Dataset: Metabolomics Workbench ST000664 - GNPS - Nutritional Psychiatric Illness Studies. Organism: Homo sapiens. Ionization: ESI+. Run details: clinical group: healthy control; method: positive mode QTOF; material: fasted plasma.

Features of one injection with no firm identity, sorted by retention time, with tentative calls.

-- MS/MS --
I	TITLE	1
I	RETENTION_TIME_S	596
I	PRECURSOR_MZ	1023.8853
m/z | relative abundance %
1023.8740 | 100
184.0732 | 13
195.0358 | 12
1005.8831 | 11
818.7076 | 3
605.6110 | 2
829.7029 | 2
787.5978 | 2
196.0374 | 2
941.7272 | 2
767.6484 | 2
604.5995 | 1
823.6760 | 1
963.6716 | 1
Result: Mass differences fit H2O to 1005.8831.

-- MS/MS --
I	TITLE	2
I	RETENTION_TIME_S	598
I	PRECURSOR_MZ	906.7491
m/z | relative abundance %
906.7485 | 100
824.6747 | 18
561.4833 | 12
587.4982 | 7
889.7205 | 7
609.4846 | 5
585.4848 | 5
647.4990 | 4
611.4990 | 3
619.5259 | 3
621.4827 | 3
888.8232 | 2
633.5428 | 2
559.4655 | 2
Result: Composition C58H100NO6+; not identified further.

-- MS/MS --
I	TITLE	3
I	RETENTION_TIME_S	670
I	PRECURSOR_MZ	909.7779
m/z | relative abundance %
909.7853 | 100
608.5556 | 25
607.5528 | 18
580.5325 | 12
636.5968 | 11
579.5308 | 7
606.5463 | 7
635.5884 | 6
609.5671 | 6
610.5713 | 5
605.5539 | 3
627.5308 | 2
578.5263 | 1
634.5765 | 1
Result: Composition C57H106NaO6+; not identified further. This ion alone may not settle the call.

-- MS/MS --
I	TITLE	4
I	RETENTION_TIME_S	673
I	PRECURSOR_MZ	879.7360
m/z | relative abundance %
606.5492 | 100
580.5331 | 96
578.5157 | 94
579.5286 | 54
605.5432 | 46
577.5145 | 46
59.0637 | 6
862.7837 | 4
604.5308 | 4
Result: Composition C55H100NaO6+; not identified further. This ion alone may not settle the call.

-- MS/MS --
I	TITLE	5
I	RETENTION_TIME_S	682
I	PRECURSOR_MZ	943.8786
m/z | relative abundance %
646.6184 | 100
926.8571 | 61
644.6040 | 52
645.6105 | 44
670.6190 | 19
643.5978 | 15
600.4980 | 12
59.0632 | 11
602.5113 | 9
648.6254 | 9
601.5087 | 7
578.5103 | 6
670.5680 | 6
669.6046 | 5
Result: Ion formula probably C61H116NO5+. What was isolated is the M+1 isotope of that ion.
